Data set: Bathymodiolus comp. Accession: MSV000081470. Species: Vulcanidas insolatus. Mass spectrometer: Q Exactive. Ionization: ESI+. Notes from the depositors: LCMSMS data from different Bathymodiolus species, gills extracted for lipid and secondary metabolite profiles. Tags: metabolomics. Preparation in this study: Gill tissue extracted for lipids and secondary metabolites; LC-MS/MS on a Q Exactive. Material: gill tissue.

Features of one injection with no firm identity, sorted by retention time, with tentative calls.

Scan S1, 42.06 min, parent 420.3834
57.0707:589 = C4H9+
69.0705:257 = C5H9+
71.0862:999 = C5H11+
81.0704:255 = C6H9+
83.0859:222 = C6H11+
85.1018:583 = C6H13+
90.9767:174
95.0860:335 = C7H11+
97.1014:302 = C7H13+
109.1014:290 = C8H13+
111.1170:253 = C8H15+
125.1325:198 = C9H17+
133.1013:180 = C10H13+
135.1170:178 = C10H15+
149.0232:883
150.0267:237
241.1950:183
255.2101:188
266.8963:239
359.2459:113
367.3351:623
385.3450:443
What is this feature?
C27H50NO2+; most likely C27H46O2 as [M+NH4]+. No structure assigned.
Ranked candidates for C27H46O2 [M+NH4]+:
21-phenyl heneicosanoic acid, O=C(O)CCCCCCCCCCCCCCCCCCCCc1ccccc1 9%
CC(C)CCCC(C)C1CCC2C3CC4OC45CC(O)CCC5(C)C3CCC12C 3%
something else 88%

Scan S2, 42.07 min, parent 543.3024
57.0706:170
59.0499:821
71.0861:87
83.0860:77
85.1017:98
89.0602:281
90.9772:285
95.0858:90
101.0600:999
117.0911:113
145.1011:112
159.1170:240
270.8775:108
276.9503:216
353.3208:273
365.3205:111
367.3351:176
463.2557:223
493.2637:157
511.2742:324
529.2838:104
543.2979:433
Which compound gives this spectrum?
Low-mass fragments fit 159.1170 C12H15+, 117.0911 C6H13O2+, 101.0600 C5H9O2+, 95.0858 C7H11+, 89.0602 C4H9O2+, 85.1017 C6H13+, 83.0860 C6H11+, 71.0861 C5H11+, 57.0706 C4H9+.

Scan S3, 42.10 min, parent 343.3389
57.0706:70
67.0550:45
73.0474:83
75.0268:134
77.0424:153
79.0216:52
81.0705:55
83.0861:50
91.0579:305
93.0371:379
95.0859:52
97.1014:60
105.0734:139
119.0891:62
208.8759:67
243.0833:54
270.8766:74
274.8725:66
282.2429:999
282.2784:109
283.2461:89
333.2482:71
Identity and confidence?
Low-mass fragments fit 97.1014 C7H13+, 95.0859 C7H11+, 81.0705 C6H9+, 57.0706 C4H9+.

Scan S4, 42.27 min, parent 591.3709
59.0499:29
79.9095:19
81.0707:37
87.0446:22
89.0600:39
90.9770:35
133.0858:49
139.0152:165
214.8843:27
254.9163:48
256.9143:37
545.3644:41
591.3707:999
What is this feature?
Low-mass fragments fit 89.0600 C4H9O2+, 87.0446 C4H7O2+, 81.0707 C6H9+, 59.0499 C3H7O+.

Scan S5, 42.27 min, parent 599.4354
57.0342:103 = C3H5O+
57.0706:34
59.0500:999 = C3H7O+
67.0552:27
71.0862:28
73.0652:26
79.0548:35
81.0704:31
87.0445:87 = C4H7O2+
89.0603:112 = C4H9O2+
90.9772:145
99.0810:30
101.0599:181 = C5H9O2+
115.0756:26
117.0911:260 = C6H13O2+
133.0860:47 = C6H13O3+
139.0154:30
175.1329:34
244.8054:28
247.9661:35
418.2667:40
491.1837:32
Identity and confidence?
[M+H]+ of C30H62O11; a weak lead is CC(O)COC(C)COC(C)COC(C)COC(C)COCC(C)OCC(C)OCC(C)OCC(C)OCC(C)O or something close to it. Likely class: Organooxygen compounds.
Ranked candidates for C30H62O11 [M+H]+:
PPG (10), CC(O)COC(C)COC(C)COC(C)COC(C)COC(C)COC(C)COC(C)COC(C)COC(C)CO 30%
CC(O)COC(C)COC(C)COC(C)COC(C)COCC(C)OCC(C)OCC(C)OCC(C)OCC(C)O 13%
something else 57%

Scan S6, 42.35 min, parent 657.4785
57.0342:84 = C3H5O+
59.0499:999 = C3H7O+
71.0863:33
73.0289:42 = C3H5O2+
89.0604:136 = C4H9O2+
90.9771:63
101.0601:238 = C5H9O2+
117.0912:246 = C6H13O2+
175.1318:41
207.8331:37
213.7695:41
262.2531:64
268.2637:151
307.1818:37
364.8563:48
394.8872:46
413.0199:43
500.4865:46
514.4976:81
532.5069:44
560.3389:37
Identity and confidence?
[M+H]+ of C33H68O12, probably PPG (11), CC(O)COC(C)COC(C)COC(C)COC(C)COC(C)COC(C)COC(C)COC(C)COC(C)COC(C)CO. Likely class: Organooxygen compounds.
Ranked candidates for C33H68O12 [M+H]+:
PPG (11), CC(O)COC(C)COC(C)COC(C)COC(C)COC(C)COC(C)COC(C)COC(C)COC(C)COC(C)CO 84%
something else 16%

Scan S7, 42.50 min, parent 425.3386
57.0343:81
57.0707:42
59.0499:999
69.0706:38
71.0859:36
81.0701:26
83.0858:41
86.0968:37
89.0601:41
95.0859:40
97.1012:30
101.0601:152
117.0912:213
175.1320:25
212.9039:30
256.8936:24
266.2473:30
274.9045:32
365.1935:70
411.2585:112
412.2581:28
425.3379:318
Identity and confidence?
Low-mass fragments fit 117.0912 C6H13O2+, 101.0601 C5H9O2+.

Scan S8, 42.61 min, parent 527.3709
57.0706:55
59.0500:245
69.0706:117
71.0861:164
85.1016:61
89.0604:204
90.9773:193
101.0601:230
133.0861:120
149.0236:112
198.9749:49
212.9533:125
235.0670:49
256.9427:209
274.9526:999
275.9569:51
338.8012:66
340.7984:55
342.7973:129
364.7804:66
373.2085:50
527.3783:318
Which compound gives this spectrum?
Low-mass fragments fit 133.0861 C6H13O3+, 101.0601 C5H9O2+, 89.0604 C4H9O2+, 85.1016 C6H13+, 71.0861 C5H11+, 69.0706 C5H9+, 57.0706 C4H9+.

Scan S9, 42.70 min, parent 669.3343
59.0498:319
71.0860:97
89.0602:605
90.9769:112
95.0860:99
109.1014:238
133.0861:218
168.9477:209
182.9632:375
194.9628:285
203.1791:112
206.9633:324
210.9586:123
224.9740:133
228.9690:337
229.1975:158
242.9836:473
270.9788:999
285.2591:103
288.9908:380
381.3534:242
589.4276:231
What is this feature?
Low-mass fragments fit 133.0861 C6H13O3+, 109.1014 C8H13+, 95.0860 C7H11+, 89.0602 C4H9O2+, 71.0860 C5H11+, 59.0498 C3H7O+.

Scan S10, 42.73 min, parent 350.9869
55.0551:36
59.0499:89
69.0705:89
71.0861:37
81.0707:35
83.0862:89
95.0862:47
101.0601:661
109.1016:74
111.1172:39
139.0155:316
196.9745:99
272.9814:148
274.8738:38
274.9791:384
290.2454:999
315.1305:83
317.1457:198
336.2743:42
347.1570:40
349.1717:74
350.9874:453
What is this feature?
Tentative composition C9H18Cl3NaO4P+. The selected precursor is its M+2 isotope peak.

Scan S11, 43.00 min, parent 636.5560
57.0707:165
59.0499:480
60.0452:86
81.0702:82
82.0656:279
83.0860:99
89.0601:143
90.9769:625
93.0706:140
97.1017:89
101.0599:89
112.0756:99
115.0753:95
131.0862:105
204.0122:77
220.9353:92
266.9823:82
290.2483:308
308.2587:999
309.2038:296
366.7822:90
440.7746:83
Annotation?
Low-mass fragments fit 131.0862 C10H11+, 115.0753 C6H11O2+, 112.0756 C6H10NO+, 101.0599 C5H9O2+, 97.1017 C7H13+, 93.0706 C7H9+, 89.0601 C4H9O2+, 83.0860 C6H11+, 82.0656 C5H8N+, 81.0702 C6H9+.

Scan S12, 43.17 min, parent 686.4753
55.0550:76 = C4H7+
59.0500:265 = C3H7O+
67.0549:186 = C5H7+
69.0706:254 = C5H9+
81.0704:414 = C6H9+
83.0861:182 = C6H11+
90.9771:209
91.0580:73
93.0703:96 = C7H9+
95.0861:495 = C7H11+
97.1017:227 = C7H13+
109.1015:339 = C8H13+
121.1015:101 = C9H13+
123.1170:82 = C9H15+
135.1172:223 = C10H15+
219.2107:70 = C16H27+
237.2203:169
278.2473:157
299.0611:69
355.0712:78
545.4548:999
546.4591:100
What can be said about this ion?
Ion formula C37H69NO8P+; adduct and structure open. Likely class: Glycerophospholipids.

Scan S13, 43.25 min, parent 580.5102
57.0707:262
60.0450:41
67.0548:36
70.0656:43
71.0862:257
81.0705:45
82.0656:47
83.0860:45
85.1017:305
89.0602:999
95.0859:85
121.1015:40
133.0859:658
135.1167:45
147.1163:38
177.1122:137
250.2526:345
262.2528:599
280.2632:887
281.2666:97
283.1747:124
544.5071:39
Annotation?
Low-mass fragments fit 133.0859 C6H13O3+, 95.0859 C7H11+, 89.0602 C4H9O2+, 85.1017 C6H13+, 71.0862 C5H11+.

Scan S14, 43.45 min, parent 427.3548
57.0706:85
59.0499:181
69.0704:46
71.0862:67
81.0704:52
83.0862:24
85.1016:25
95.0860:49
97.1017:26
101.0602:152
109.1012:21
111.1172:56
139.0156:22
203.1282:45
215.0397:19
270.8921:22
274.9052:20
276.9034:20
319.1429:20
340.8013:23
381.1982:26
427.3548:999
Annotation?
Low-mass fragments fit 111.1172 C8H15+, 109.1012 C8H13+, 101.0602 C5H9O2+, 97.1017 C7H13+, 95.0860 C7H11+, 85.1016 C6H13+, 83.0862 C6H11+, 81.0704 C6H9+, 71.0862 C5H11+, 69.0704 C5H9+, 59.0499 C3H7O+, 57.0706 C4H9+.

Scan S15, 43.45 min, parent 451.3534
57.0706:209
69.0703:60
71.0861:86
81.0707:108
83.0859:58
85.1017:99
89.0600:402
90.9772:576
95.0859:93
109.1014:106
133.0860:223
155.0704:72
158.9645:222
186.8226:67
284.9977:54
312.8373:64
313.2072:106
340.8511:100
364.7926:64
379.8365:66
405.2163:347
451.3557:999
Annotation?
Low-mass fragments fit 155.0704 C8H11O3+, 133.0860 C6H13O3+, 109.1014 C8H13+, 95.0859 C7H11+, 89.0600 C4H9O2+, 85.1017 C6H13+, 83.0859 C6H11+, 81.0707 C6H9+, 71.0861 C5H11+, 69.0703 C5H9+, 57.0706 C4H9+.
